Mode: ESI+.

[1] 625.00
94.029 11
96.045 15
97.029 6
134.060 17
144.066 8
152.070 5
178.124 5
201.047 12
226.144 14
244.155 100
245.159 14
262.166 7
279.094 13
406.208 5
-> Reads as inorganic or metal-containing ion. A better scan would help confirm this. It comes off at 44 s.

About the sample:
Source given for the study: cover crops
Preparation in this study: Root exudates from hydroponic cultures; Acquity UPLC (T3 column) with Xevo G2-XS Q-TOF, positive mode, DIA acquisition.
Run details: setting: hydroponic; material: root exudate; method: UPLC T3 column, positive mode, Q-TOF DIA
Study: CoverCrop RootExudates LCMS/MS DIA
